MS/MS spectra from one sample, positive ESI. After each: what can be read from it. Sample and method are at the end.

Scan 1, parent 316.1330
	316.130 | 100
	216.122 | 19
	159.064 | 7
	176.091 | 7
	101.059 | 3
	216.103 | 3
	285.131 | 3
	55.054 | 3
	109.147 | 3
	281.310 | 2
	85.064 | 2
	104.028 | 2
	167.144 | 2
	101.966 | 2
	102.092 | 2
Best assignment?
Small ions: 102.092 C5H12NO+, 85.064 C5H9O+, 55.054 C4H7+. Retention 92 s.

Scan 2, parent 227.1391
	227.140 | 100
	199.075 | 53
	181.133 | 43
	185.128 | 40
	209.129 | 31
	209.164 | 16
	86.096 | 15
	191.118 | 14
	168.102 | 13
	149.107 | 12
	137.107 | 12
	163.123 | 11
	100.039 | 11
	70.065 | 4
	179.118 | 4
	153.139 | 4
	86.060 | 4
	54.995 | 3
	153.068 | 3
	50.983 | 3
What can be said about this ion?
C11H19N2O3+; most likely C11H18N2O3 as [M+H]+. No structure assigned. Estimated probability 0.71. Retention 97 s.
Peak formulas, by exact mass: 227.140 C11H19N2O3+ precursor; 209.129 C11H17N2O2+ loss of H2O; 191.118 C11H15N2O+ loss of 2 H2O; 185.128 C9H17N2O2+ loss of C2H2O; 181.133 C10H17N2O+ loss of CH2O2; 179.118 C10H15N2O+ loss of CH4O2; 168.102 C9H14NO2+ loss of C2H5NO; 163.123 C10H15N2+ loss of CH2O2 + H2O; 153.139 C9H17N2+ loss of C2H2O3; 149.107 C9H13N2+ loss of C2H6O3; 137.107 C8H13N2+ loss of C3H6O3; 100.039 C4H6NO2+ loss of C7H13NO; 86.096 C5H12N+ loss of C6H7NO3; 86.060 C4H8NO+ loss of C7H11NO2; 70.065 C4H8N+ loss of C7H11NO3

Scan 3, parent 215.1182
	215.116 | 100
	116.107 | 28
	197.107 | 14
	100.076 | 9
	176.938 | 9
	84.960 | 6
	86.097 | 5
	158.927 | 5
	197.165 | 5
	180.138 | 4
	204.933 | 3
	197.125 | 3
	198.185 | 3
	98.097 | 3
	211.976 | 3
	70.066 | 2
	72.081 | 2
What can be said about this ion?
Precursor loses H2O to 197.107. Ranked ion formulas (unconfirmed): C13H15N2O+ 0.94. Top candidate: [M+H]+ of C13H14N2O. Assuming C13H15N2O+: fragment formulas: 197.107 C13H13N2+, 100.076 C5H10NO+, 72.081 C4H10N+, 70.066 C4H8N+. Retention 81 s.

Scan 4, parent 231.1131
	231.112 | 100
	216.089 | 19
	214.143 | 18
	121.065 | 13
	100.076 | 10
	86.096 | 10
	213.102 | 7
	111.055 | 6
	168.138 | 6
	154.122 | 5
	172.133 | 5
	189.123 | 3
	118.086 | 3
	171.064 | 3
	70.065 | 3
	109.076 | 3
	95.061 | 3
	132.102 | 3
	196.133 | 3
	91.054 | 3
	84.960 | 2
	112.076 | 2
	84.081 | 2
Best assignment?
Best ion formula, uncertain: C13H15N2O2+. Estimated probability 0.77. Retention 82 s.
Peak formulas, by exact mass: 231.112 C13H15N2O2+ precursor; 216.089 C12H12N2O2+•; 213.102 C13H13N2O+ loss of H2O; 121.065 C8H9O+ loss of C5H6N2O; 112.076 C6H10NO+ loss of C7H5NO; 111.055 C5H7N2O+ loss of C8H8O; 109.076 C6H9N2+ loss of C7H6O2; 100.076 C5H10NO+ loss of C8H5NO; 95.061 C5H7N2+ loss of C8H8O2; 91.054 C7H7+ loss of C6H8N2O2; 84.081 C5H10N+ loss of C8H5NO2; 70.065 C4H8N+ loss of C9H7NO2

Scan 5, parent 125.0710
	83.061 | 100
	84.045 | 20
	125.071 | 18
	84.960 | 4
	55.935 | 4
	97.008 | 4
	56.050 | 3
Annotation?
C6H9N2O+; most likely C6H8N2O as [M+H]+. No structure assigned. Estimated probability 0.78. Retention 89 s.
Peak formulas, by exact mass: 125.071 C6H9N2O+ precursor; 84.045 C4H6NO+ loss of C2H3N; 83.061 C4H7N2+ loss of C2H2O

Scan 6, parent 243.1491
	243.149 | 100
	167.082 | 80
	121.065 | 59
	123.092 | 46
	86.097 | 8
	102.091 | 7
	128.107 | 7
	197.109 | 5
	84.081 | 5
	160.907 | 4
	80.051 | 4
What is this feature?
Best ion formula, uncertain: C15H19N2O+. This spectrum alone may not be enough to confirm it. Estimated probability 0.80. Retention 97 s.
Peak formulas, by exact mass: 243.149 C15H19N2O+ precursor; 128.107 C7H14NO+ loss of C8H5N; 123.092 C7H11N2+ loss of C8H8O; 121.065 C8H9O+ loss of C7H10N2; 102.091 C5H12NO+ loss of C10H7N; 86.097 C5H12N+ loss of C10H7NO; 84.081 C5H10N+ loss of C10H9NO

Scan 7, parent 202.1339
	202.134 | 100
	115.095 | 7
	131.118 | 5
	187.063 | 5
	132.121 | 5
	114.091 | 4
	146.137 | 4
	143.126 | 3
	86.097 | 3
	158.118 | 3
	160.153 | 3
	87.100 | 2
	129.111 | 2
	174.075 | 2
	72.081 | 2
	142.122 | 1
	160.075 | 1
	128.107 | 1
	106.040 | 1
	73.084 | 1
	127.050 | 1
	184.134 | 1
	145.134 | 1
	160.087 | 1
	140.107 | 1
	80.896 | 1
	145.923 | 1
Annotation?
Best ion formula, uncertain: C12H16N3+. Another ion of the same compound would help confirm this. Retention 82 s.

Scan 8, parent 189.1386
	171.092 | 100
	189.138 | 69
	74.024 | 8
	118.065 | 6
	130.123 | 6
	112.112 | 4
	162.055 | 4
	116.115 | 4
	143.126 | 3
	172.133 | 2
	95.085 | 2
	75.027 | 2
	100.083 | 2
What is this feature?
Small ions: 118.065 C8H8N+. Retention 102 s.

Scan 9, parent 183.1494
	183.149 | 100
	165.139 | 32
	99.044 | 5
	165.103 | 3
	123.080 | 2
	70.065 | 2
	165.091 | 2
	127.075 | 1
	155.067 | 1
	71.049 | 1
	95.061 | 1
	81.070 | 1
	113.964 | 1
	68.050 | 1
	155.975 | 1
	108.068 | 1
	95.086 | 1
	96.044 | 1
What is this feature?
C10H19N2O+; most likely C10H18N2O as [M+H]+. No structure assigned. Estimated probability 0.90. Retention 86 s.
Peak formulas, by exact mass: 183.149 C10H19N2O+ precursor; 165.139 C10H17N2+ loss of H2O; 123.080 C8H11O+ loss of C2H8N2; 70.065 C4H8N+ loss of C6H11NO

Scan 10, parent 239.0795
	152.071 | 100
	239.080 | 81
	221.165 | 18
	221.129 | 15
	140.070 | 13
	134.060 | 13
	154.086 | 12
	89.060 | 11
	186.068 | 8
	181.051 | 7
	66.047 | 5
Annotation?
Best ion formula, uncertain: C12H12N2NaO2+. Another ion of the same compound would help confirm this. Estimated probability 0.72. Retention 83 s.
Peak formulas, by exact mass: 239.080 C12H12N2NaO2+ precursor; 152.071 C8H10NO2+ loss of C4H2NNa; 140.070 C7H10NO2+ loss of C5H2NNa; 134.060 C8H8NO+ loss of C4H4NNaO

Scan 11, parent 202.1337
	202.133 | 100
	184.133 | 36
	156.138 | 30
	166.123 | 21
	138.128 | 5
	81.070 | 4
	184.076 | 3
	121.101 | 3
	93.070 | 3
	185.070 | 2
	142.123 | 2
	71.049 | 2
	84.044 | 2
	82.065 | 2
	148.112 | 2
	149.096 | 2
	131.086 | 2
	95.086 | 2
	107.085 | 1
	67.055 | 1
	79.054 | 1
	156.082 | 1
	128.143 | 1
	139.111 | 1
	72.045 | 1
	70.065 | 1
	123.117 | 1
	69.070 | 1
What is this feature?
Small ions: 138.128 C9H16N+, 93.070 C7H9+, 81.070 C6H9+. Retention 105 s.

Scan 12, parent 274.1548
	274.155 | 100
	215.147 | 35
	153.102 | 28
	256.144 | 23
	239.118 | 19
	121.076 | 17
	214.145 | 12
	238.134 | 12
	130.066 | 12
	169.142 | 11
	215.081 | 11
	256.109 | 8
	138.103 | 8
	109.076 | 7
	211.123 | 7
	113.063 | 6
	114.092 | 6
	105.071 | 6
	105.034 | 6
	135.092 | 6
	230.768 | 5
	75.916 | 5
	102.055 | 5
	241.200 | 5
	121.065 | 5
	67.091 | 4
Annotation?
Precursor loses H2O to 256.144, H2O + NH3 to 239.118, 2 H2O to 238.134, C3H9N to 215.081. Small ions: 153.102 C8H13N2O+, 138.103 C7H12N3+, 135.092 C8H11N2+, 130.066 C9H8N+, 121.076 C7H9N2+, 121.065 C8H9O+, 114.092 C6H12NO+, 109.076 C6H9N2+, 102.055 C4H8NO2+. Possible markers: 130.066 (indole methylene). Retention 90 s.

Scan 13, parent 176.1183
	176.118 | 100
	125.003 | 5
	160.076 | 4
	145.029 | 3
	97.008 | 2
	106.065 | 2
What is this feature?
Best ion formula, uncertain: C10H14N3+. Retention 105 s.

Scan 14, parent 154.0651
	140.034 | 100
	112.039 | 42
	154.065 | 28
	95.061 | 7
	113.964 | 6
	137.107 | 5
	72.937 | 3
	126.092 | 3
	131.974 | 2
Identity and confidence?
Unknown. Retention 89 s.

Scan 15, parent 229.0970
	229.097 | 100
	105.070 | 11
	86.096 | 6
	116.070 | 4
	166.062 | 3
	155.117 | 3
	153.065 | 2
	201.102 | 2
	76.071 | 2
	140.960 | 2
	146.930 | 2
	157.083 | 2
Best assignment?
C13H13N2O2+; most likely C13H12N2O2 as [M+H]+. No structure assigned. Retention 97 s.

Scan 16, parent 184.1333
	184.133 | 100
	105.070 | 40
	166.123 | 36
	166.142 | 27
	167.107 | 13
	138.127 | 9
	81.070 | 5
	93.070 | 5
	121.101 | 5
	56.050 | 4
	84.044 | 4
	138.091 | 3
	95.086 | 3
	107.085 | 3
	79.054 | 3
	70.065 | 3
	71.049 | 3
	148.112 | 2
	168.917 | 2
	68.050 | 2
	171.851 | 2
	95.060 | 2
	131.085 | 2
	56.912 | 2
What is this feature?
C10H18NO2+; most likely C10H17NO2 as [M+H]+. No structure assigned. Estimated probability 0.89. Retention 104 s.
Peak formulas, by exact mass: 184.133 C10H18NO2+ precursor; 167.107 C10H15O2+ loss of NH3; 166.123 C10H16NO+ loss of H2O; 148.112 C10H14N+ loss of 2 H2O; 138.127 C9H16N+ loss of CH2O2; 138.091 C8H12NO+ loss of C2H6O; 131.085 C10H11+ loss of 2 H2O + NH3; 107.085 C8H11+ loss of C2H7NO2; 105.070 C8H9+ loss of C2H9NO2; 95.086 C7H11+ loss of C3H7NO2; 93.070 C7H9+ loss of C3H9NO2; 84.044 C4H6NO+ loss of C6H12O; 81.070 C6H9+ loss of C4H9NO2; 79.054 C6H7+ loss of C4H11NO2; 71.049 C4H7O+ loss of C6H11NO; 70.065 C4H8N+ loss of C6H10O2; 68.050 C4H6N+ loss of C6H12O2; 56.050 C3H6N+ loss of C7H12O2

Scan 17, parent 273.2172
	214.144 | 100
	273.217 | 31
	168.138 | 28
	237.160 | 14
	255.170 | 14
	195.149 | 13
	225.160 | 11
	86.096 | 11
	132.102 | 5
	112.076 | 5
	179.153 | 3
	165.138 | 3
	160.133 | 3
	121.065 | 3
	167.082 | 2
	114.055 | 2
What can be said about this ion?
Best ion formula, uncertain: C14H29N2O3+. This spectrum alone may not be enough to confirm it. Estimated probability 0.71. Retention 103 s.
Peak formulas, by exact mass: 273.217 C14H29N2O3+ precursor; 225.160 C12H21N2O2+ loss of C2H8O; 214.144 C11H20NO3+ loss of C3H9N; 195.149 C11H19N2O+ loss of C3H10O2; 168.138 C10H18NO+ loss of C4H11NO2; 132.102 C6H14NO2+ loss of C8H15NO; 112.076 C6H10NO+ loss of C8H19NO2; 86.096 C5H12N+ loss of C9H17NO3

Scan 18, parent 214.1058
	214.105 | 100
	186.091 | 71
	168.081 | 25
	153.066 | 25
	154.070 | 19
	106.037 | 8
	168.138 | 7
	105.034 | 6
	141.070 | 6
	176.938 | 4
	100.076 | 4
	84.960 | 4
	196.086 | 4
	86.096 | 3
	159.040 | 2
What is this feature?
Small ions: 153.066 C7H9N2O2+, 100.076 C5H10NO+. Retention 104 s.

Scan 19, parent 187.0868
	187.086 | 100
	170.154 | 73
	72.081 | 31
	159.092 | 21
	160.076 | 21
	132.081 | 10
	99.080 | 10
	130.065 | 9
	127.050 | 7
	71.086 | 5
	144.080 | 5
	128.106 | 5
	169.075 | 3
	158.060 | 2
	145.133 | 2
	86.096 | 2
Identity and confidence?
Best ion formula, uncertain: C11H11N2O+. Another ion of the same compound would help confirm this. Retention 107 s.

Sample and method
Source given for the study: environmental samples
Acquired on: Q Exactive
Run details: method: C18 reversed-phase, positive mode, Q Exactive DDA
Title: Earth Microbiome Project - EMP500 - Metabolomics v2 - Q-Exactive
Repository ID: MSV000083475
